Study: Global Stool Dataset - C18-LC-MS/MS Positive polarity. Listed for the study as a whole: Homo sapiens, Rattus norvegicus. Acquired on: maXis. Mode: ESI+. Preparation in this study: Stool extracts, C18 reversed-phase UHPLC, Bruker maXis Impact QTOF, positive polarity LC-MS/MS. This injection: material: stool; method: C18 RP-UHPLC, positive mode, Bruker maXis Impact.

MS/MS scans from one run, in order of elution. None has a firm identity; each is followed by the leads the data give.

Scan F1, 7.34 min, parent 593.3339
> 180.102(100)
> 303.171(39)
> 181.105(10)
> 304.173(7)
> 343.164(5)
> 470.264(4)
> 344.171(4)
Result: Tentatively Urobilinogen, CCC1=C(C)C(Cc2[nH]c(Cc3[nH]c(CC4NC(=O)C(C)=C4CC)c(C)c3CCC(=O)O)c(CCC(=O)O)c2C)NC1=O (C33H44N4O6, [M+H]+). Likely class: Tetrapyrroles and derivatives. (p = 0.65).
Possible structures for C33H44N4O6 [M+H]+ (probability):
  Urobilinogen, CCC1=C(C)C(Cc2[nH]c(Cc3[nH]c(CC4NC(=O)C(C)=C4CC)c(C)c3CCC(=O)O)c(CCC(=O)O)c2C)NC1=O, p=0.65
  CCC1=C(C)C(Cc2[nH]c(Cc3[nH]c(CC4NC(=O)C(CC)=C4C)c(C)c3CCC(=O)O)c(CCC(=O)O)c2C)NC1=O, p=0.06
  other, p=0.29
Peak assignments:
  m/z 180.102 C10H14NO2+
  m/z 303.171 C17H23N2O3+
  m/z 343.164 C19H23N2O4+
  m/z 470.264 C26H36N3O5+

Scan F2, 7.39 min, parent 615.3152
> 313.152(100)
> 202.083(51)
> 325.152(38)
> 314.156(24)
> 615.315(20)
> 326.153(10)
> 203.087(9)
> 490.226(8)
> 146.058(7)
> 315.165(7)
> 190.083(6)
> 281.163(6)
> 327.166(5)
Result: [M+Na]+ of C33H44N4O6, probably Urobilinogen, CCC1=C(C)C(Cc2[nH]c(Cc3[nH]c(CC4NC(=O)C(C)=C4CC)c(C)c3CCC(=O)O)c(CCC(=O)O)c2C)NC1=O. Likely class: Tetrapyrroles and derivatives. (p = 0.71).
Possible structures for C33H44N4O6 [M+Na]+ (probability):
  Urobilinogen, CCC1=C(C)C(Cc2[nH]c(Cc3[nH]c(CC4NC(=O)C(C)=C4CC)c(C)c3CCC(=O)O)c(CCC(=O)O)c2C)NC1=O, p=0.71
  CCC1=C(C)C(Cc2[nH]c(Cc3[nH]c(CC4NC(=O)C(CC)=C4C)c(C)c3CCC(=O)O)c(CCC(=O)O)c2C)NC1=O, p=0.08
  other, p=0.21
Peak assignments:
  m/z 202.083 C10H13NNaO2+
  m/z 615.315 C33H44N4NaO6+ precursor

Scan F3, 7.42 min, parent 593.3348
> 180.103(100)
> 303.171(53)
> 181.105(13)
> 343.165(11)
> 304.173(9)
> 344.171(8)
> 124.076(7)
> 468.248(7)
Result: Composition C33H45N4O6+; not identified further.

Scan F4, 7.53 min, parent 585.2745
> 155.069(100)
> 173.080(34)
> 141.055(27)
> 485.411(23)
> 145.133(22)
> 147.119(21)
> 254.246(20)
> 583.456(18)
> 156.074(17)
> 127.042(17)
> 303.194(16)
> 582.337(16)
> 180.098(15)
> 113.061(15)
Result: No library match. No formula scored well. Small ions: 141.055 C7H9O3+.

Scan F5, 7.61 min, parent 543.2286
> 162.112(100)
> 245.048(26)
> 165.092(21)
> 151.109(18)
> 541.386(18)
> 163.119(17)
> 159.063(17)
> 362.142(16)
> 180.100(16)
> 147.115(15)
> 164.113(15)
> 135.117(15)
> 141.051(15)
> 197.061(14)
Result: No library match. No formula scored well. Small ions: 165.092 C10H13O2+, 135.117 C10H15+.

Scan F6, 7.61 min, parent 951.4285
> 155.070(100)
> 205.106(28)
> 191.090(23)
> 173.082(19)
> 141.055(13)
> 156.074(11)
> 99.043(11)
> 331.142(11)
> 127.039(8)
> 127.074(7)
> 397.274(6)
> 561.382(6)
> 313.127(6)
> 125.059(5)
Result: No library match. No formula scored well. Small ions: 141.055 C7H9O3+, 127.039 C6H7O3+.

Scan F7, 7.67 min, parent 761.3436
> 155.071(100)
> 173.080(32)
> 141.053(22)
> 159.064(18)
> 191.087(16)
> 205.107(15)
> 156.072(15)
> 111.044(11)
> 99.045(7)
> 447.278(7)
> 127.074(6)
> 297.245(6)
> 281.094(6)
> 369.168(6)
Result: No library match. No formula scored well. Small ions: 155.071 C8H11O3+, 111.044 C6H7O2+.

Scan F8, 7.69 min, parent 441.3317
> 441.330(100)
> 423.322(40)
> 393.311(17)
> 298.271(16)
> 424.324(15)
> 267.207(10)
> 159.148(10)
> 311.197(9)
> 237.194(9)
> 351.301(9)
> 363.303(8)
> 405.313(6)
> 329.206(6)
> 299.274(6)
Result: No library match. No formula scored well. Precursor loses H2O to 423.322.
